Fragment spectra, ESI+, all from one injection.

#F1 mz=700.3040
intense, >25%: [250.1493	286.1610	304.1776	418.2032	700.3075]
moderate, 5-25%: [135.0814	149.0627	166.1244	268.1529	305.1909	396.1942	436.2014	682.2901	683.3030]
Ranked ion formulas (unconfirmed): C37H45F3N3O5S+ 0.33; C39H46ClF3NO5+ 0.33; C38H46F3NO6P+ 0.33. Observed at 2.1 min.

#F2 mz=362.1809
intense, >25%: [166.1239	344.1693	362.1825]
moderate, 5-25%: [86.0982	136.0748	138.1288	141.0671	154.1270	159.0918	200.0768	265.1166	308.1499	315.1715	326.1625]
Tentative composition C16H28NO8+. This scan alone may not settle the call. Observed at 2.1 min.

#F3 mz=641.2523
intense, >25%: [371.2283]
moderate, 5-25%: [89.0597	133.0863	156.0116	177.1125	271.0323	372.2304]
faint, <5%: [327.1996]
Fragments with one fitting formula: 133.0863 C6H13O3+, 89.0597 C4H9O2+. Observed at 2.4 min.

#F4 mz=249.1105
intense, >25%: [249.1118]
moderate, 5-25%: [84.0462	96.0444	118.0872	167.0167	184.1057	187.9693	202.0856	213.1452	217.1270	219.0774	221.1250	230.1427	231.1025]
Fragments with one fitting formula: 96.0444 C5H6NO+. Observed at 2.5 min.

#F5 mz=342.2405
intense, >25%: [86.0992	116.0702 [C5H10NO2+]	199.1812 [C11H23N2O+ (C6H9NO3 lost)]]
moderate, 5-25%: [87.0994	162.0772 [C6H12NO4+ (C11H20N2 lost)]	177.1123	227.1791	229.1511	305.0967	334.1831	340.1904]
faint, <5%: [233.0724	261.1154	295.0973]
Tentative composition C17H32N3O4+. This scan alone may not settle the call. Confidence 0.80. Observed at 2.5 min.
Chance of each structure for C17H31N3O4 [M+H]+: Leu-Ile-Pro, CCC(C)C(NC(=O)C(N)CC(C)C)C(=O)N1CCCC1C(=O)O (0.14); Leu-Leu-Pro, CC(C)CC(N)C(=O)NC(CC(C)C)C(=O)N1CCCC1C(=O)O (0.11); Ile-Leu-Pro, CCC(C)C(N)C(=O)NC(CC(C)C)C(=O)N1CCCC1C(=O)O (0.11); Ile-Ile-Pro, CCC(C)C(N)C(=O)NC(C(=O)N1CCCC1C(=O)O)C(C)CC (0.10); not listed (0.54)

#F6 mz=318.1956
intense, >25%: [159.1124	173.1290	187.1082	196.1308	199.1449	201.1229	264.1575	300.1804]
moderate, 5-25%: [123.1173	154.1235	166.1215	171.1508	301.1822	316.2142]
Fragments with one fitting formula: 173.1290 C8H17N2O2+, 154.1235 C9H16NO+, 123.1173 C9H15+. Observed at 2.2 min.

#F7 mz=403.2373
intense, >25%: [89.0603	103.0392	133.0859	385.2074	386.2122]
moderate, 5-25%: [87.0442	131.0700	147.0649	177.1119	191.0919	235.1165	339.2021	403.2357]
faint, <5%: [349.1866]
Likely magnesium adduct ion: MgC14H36N4O6Na+. Confidence 0.73. Observed at 2.4 min.

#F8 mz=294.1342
intense, >25%: [140.0345 [C6H6NO3+ (C9H14O2 lost)]	294.1337 [C15H20NO5+ precursor]]
moderate, 5-25%: [86.0975 [C5H12N+]	95.0852 [C7H11+ (C8H9NO5 lost)]	112.0394 [C5H6NO2+ (C10H14O3 lost)]	122.0227	136.0769 [C8H10NO+ (C7H10O4 lost)]	141.0381]
faint, <5%: [91.0537	93.0707	100.0757	119.0854	137.0979	155.1064]
Ion C15H20NO5+, likely [M+H]+ of C15H19NO5; structure open. Confidence 0.75. Observed at 2.2 min.

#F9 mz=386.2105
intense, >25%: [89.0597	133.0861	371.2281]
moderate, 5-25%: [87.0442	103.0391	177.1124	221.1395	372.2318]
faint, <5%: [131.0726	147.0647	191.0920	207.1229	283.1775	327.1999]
Likely magnesium adduct ion: MgC13H34N2O9+. This scan alone may not settle the call. Confidence 0.73. Observed at 2.4 min.

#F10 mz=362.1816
intense, >25%: [166.1229 [C10H16NO+ (C6H12O7 lost)]	344.1713 [C16H26NO7+ (H2O lost)]	362.1812 [C16H28NO8+ precursor]]
moderate, 5-25%: [154.1220 [C9H16NO+]	196.1328 [C11H18NO2+ (C5H10O6 lost)]	308.1497 [C16H22NO5+ (3 H2O lost)]	326.1614 [C16H24NO6+ (2 H2O lost)]	345.1735]
faint, <5%: [111.0443 [C6H7O2+]	138.1269	167.1277	232.1320	264.1617	309.1453]
Ion C16H28NO8+, likely [M+H]+ of C16H27NO8; structure open. Confidence 0.72. Observed at 2.2 min.

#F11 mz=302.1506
intense, >25%: [142.1225 [C8H16NO+ (C8H4N2O2 lost)]	159.0908	285.1242 [C16H17N2O3+ (NH3 lost)]	302.1500 [C16H20N3O3+ precursor]]
moderate, 5-25%: [86.0977	116.0704 [C5H10NO2+ (C11H10N2O lost)]	130.0660 [C9H8N+ (C7H12N2O3 lost)]	132.0822	144.0828	160.0958	170.0617	205.0969 [C11H13N2O2+ (C5H7NO lost)]	283.1203	286.1249]
[M+H]+ of C16H19N3O3; a weak lead is trp-pro, NC(Cc1c[nH]c2ccccc12)C(=O)N1CCCC1C(=O)O or something close to it. This scan alone may not settle the call. Confidence 0.69. Observed at 2.5 min.
Chance of each structure for C16H19N3O3 [M+H]+: trp-pro, NC(Cc1c[nH]c2ccccc12)C(=O)N1CCCC1C(=O)O (0.46); NC(Cc1cc2ccccc2[nH]1)C(=O)N1CCCC1C(=O)O (0.05); not listed (0.49)

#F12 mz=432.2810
intense, >25%: [89.0599 [C4H9O2+ from *CCOCCO]	133.0858 [C6H13O3+ from *CCOCCOCCO]	415.2541 [C18H39O10+ (NH3 lost)]	432.2803 [C18H42NO10+ precursor]]
moderate, 5-25%: [177.1131 [C8H17O4+ from *CCOCCOCCOCCO]	221.1382 [C10H21O5+ from *CCOCCOCCOCCOCCO]	416.2585]
faint, <5%: [90.0634	134.0898	327.2004	371.2285 [C16H35O9+ from *OCCOCCOCCOCCOCCOCCOCCOCCO]	417.2622]
Likely Nonaethylene glycol, OCCOCCOCCOCCOCCOCCOCCOCCOCCO (C18H38O10, [M+NH4]+). Likely class: Organooxygen compounds. Confidence 0.87. Observed at 2.5 min.
Chance of each structure for C18H38O10 [M+NH4]+: Nonaethylene glycol, OCCOCCOCCOCCOCCOCCOCCOCCOCCO (0.87); not listed (0.13)

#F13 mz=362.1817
intense, >25%: [344.1704 [C16H26NO7+ (H2O lost)]	362.1807 [C16H28NO8+ precursor]]
moderate, 5-25%: [111.0443 [C6H7O2+]	154.1237 [C9H16NO+]	166.1232 [C10H16NO+ (C6H12O7 lost)]	326.1578]
faint, <5%: [87.0440 [C4H7O2+]	116.0730	128.0712 [C6H10NO2+]	219.1233 [C10H19O5+ (C6H9NO3 lost)]	264.1624	308.1512	327.1695	345.1786]
Ion C16H28NO8+, likely [M+H]+ of C16H27NO8; structure open. Confidence 0.70. Observed at 2.2 min.

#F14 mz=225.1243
intense, >25%: [136.1126 [C9H14N+ (C2H3NO3 lost)]	225.1237 [C11H17N2O3+ precursor]]
moderate, 5-25%: [80.0499 [C5H6N+ (C6H11NO3 lost)]	84.0814 [C5H10N+ (C6H7NO3 lost)]	86.0972 [C5H12N+ (C6H5NO3 lost)]	122.0220	140.0314	152.0325	153.1382 [C9H17N2+ (C2O3 lost)]	181.1344 [C10H17N2O+ (CO2 lost)]	189.1012	206.1581]
faint, <5%: [120.0871	161.1054]
Ion C11H17N2O3+, likely [M+H]+ of C11H16N2O3; structure open. This scan alone may not settle the call. Confidence 0.89. Observed at 2.2 min.
Chance of each structure for C11H16N2O3 [M+H]+: NCCCCCn1c(C=O)ccc1C(=O)O (in silico) (0.11); not listed (0.89)

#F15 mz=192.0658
intense, >25%: [146.0613 [C9H8NO+ (CH2O2 lost)]	174.0544 [C10H8NO2+ (H2O lost)]]
moderate, 5-25%: [128.0502 [C9H6N+ (CH2O2 + H2O lost)]	132.0448 [C8H6NO+ (C2H4O2 lost)]	147.0622	175.0607	192.0672 [C10H10NO3+ precursor]]
faint, <5%: [89.0594	111.1120	117.0547	133.0456	163.0383	172.0798	172.9342]
[M+H]+ of C10H9NO3; best candidate, uncertain: (2-oxo-2,3-dihydro-1H-indol-3-yl)acetic acid, O=C(O)CC1C(O)=Nc2ccccc21. This scan alone may not settle the call. Confidence 0.57. Observed at 2.4 min.
Chance of each structure for C10H9NO3 [M+H]+: (2-oxo-2,3-dihydro-1H-indol-3-yl)acetic acid, O=C(O)CC1C(O)=Nc2ccccc21 (0.57); 5-hydroxyindole-3-acetic acid, O=C(O)Cc1c[nH]c2ccc(O)cc12 (0.04); not listed (0.39)

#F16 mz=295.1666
intense, >25%: [86.0949	136.0767 [C8H10NO+ (C7H13NO3 lost)]	140.0347 [C6H6NO3+ (C9H17NO lost)]	295.1667 [C15H23N2O4+ precursor]]
moderate, 5-25%: [116.0691	119.0512	122.0245 [C6H4NO2+ (C9H19NO2 lost)]	123.0286	137.0953	140.0012	141.0362	231.0459	264.1695	278.1372]
Ion C15H23N2O4+, likely [M+H]+ of C15H22N2O4; structure open. Likely class: Carboxylic acids and derivatives. This scan alone may not settle the call. Confidence 0.88. Observed at 2.2 min.

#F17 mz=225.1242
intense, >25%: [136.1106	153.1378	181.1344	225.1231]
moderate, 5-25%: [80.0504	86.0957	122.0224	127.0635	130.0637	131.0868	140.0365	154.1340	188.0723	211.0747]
Composition C11H17N2O3+; not identified further. This scan alone may not settle the call. Observed at 2.2 min.

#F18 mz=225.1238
intense, >25%: [136.1120 [C9H14N+ (C2H3NO3 lost)]	181.1339 [C10H17N2O+ (CO2 lost)]	225.1246 [C11H17N2O3+ precursor]]
moderate, 5-25%: [86.0952	121.0832	122.0251	134.0977	152.0347 [C7H6NO3+ (C4H11N lost)]	153.1391 [C9H17N2+ (C2O3 lost)]	162.0918 [C10H12NO+ (CH5NO2 lost)]	206.1552]
faint, <5%: [161.1083 [C10H13N2+ (CH2O2 + H2O lost)]	163.1286	182.1390]
Ion C11H17N2O3+, likely [M+H]+ of C11H16N2O3; structure open. Confidence 0.90. Observed at 2.3 min.
Chance of each structure for C11H16N2O3 [M+H]+: NCCCCCn1c(C=O)ccc1C(=O)O (in silico) (0.12); not listed (0.88)

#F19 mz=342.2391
intense, >25%: [86.0973 [C5H12N+]	116.0699 [C5H10NO2+]	199.1819	227.1759 [C12H23N2O2+ (C5H9NO2 lost)]]
moderate, 5-25%: [117.0586	140.1446 [C9H18N+]	162.0759 [C6H12NO4+ (C11H20N2 lost)]	217.0640	229.1569 [C14H19N3+•]	281.1265	281.2180	325.1509	340.1823	342.2405 [C17H32N3O4+ precursor]]
Ion C17H32N3O4+, likely [M+H]+ of C17H31N3O4; structure open. Confidence 0.79. Observed at 2.5 min.
Chance of each structure for C17H31N3O4 [M+H]+: Ile-Ile-Pro, CCC(C)C(N)C(=O)NC(C(=O)N1CCCC1C(=O)O)C(C)CC (0.19); Leu-Ile-Pro, CCC(C)C(NC(=O)C(N)CC(C)C)C(=O)N1CCCC1C(=O)O (0.17); Leu-Leu-Pro, CC(C)CC(N)C(=O)NC(CC(C)C)C(=O)N1CCCC1C(=O)O (0.15); Ile-Leu-Pro, CCC(C)C(N)C(=O)NC(CC(C)C)C(=O)N1CCCC1C(=O)O (0.15); not listed (0.34)

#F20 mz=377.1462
intense, >25%: [243.0892 [C14H13NO3+•]	377.1456 [C17H21N4O6+ precursor]]
moderate, 5-25%: [172.0871 [C10H10N3+]	200.1285	205.0911	216.0759	244.0880 [C16H10N3+ (CH11NO6 lost)]	323.1969	359.2127]
faint, <5%: [137.0517	198.0671 [C11H8N3O+ (C6H13NO5 lost)]	218.1417	341.2122	359.1364 [C17H19N4O5+ (H2O lost)]]
[M+H]+ of C17H20N4O6; best candidate, uncertain: Riboflavin, Cc1cc2nc3c(=O)[nH]c(=O)nc-3n(CC(O)C(O)C(O)CO)c2cc1C. Likely class: Pteridines and derivatives. Confidence 0.58. Observed at 2.4 min.
Chance of each structure for C17H20N4O6 [M+H]+: Riboflavin, Cc1cc2nc3c(=O)[nH]c(=O)nc-3n(CC(O)C(O)C(O)CO)c2cc1C (0.58); Cc1ccc2c(nc3c(=O)[nH]c(=O)nc-3n2CC(O)C(O)C(O)CO)c1C (0.06); not listed (0.36)

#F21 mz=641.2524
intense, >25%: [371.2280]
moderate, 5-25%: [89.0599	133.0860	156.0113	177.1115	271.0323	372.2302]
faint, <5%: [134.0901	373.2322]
Fragments with one fitting formula: 133.0860 C6H13O3+, 89.0599 C4H9O2+. Observed at 2.4 min.

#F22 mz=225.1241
intense, >25%: [136.1127 [C9H14N+ (C2H3NO3 lost)]	225.1236 [C11H17N2O3+ precursor]]
moderate, 5-25%: [80.0507	122.0247 [C6H4NO2+ (C5H13NO lost)]	152.0346 [C7H6NO3+ (C4H11N lost)]	153.1388 [C9H17N2+ (C2O3 lost)]	162.0929	181.1342 [C10H17N2O+ (CO2 lost)]]
faint, <5%: [134.0935	163.1242 [C10H15N2+ (CH2O3 lost)]	164.1082 [C10H14NO+ (CH3NO2 lost)]	182.0824 [C9H12NO3+ (C2H5N lost)]	189.1038	206.1532]
Tentative composition C11H17N2O3+. This scan alone may not settle the call. Confidence 0.86. Observed at 2.3 min.

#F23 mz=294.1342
intense, >25%: [140.0349 [C6H6NO3+ (C9H14O2 lost)]	294.1348 [C15H20NO5+ precursor]]
moderate, 5-25%: [86.0961 [C5H12N+]	95.0862 [C7H11+ (C8H9NO5 lost)]	119.0851 [C9H11+ (C6H9NO5 lost)]	122.0241 [C6H4NO2+ (C9H16O3 lost)]	136.0759 [C8H10NO+ (C7H10O4 lost)]	137.0973 [C9H13O+ (C6H7NO4 lost)]	141.0359]
faint, <5%: [93.0694	112.0386 [C5H6NO2+ (C10H14O3 lost)]	182.0807 [C9H12NO3+ (C6H8O2 lost)]]
Ion C15H20NO5+, likely [M+H]+ of C15H19NO5; structure open. Confidence 0.75. Observed at 2.2 min.

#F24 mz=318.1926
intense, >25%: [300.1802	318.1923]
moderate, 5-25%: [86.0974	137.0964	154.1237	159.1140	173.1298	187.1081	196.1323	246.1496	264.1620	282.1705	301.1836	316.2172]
Neutral losses: 3 H2O to 264.1620. Fragments with one fitting formula: 137.0964 C9H13O+. Observed at 2.2 min.

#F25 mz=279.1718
intense, >25%: [120.0815 [C8H10N+ (C7H13NO3 lost)]	279.1690 [C15H23N2O3+ precursor]]
moderate, 5-25%: [86.0970 [C5H12N+ (C10H11NO3 lost)]	132.1039	233.1631	234.1689]
faint, <5%: [121.0852	151.0971	152.0665	179.1210	197.1057	203.0502	225.0591	261.1179]
Ion C15H23N2O3+, likely [M+H]+ of C15H22N2O3; structure open. This scan alone may not settle the call. Confidence 0.85. Observed at 2.5 min.

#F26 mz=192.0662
intense, >25%: [146.0609 [C9H8NO+ (CH2O2 lost)]	174.0551 [C10H8NO2+ (H2O lost)]]
moderate, 5-25%: [128.0497 [C9H6N+ (CH2O2 + H2O lost)]	132.0452 [C8H6NO+ from *C1C(O)=Nc2ccccc21]	192.0650 [C10H10NO3+ precursor]]
faint, <5%: [147.0660	169.1254]
Likely (2-oxo-2,3-dihydro-1H-indol-3-yl)acetic acid, O=C(O)CC1C(O)=Nc2ccccc21 (C10H9NO3, [M+H]+). Likely class: Indoles and derivatives. Confidence 0.78. Observed at 2.3 min.
Chance of each structure for C10H9NO3 [M+H]+: (2-oxo-2,3-dihydro-1H-indol-3-yl)acetic acid, O=C(O)CC1C(O)=Nc2ccccc21 (0.78); 4-hydroxy-1,2-dihydroquinoline-2-carboxylic acid, O=C(O)C1C=C(O)c2ccccc2N1 (0.03); not listed (0.19)

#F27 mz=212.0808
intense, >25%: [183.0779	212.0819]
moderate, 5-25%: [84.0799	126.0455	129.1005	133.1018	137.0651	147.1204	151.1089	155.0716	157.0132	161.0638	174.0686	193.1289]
Fragments with one fitting formula: 133.1018 C10H13+. Observed at 2.5 min.

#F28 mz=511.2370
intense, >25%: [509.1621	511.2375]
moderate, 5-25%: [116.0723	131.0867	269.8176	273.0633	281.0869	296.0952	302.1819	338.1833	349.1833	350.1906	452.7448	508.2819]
Tentative composition C20H40NaO13+. This ion alone may not settle the call. Observed at 2.2 min.

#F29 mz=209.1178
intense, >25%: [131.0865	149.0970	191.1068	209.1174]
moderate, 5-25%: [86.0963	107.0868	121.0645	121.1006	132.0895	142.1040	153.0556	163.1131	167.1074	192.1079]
Neutral losses: H2O to 191.1068, CH2O2 to 163.1131, C4H8 to 153.0556, C2H4O2 to 149.0970. Fragments with one fitting formula: 167.1074 C10H15O2+, 121.0645 C8H9O+, 86.0963 C5H12N+. Observed at 2.5 min.

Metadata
Source: Homo sapiens
Instrument: maXis impact HD
Sample: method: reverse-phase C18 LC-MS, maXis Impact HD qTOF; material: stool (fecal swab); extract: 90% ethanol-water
Data set: American Gut Phase 1 - Metabolomics
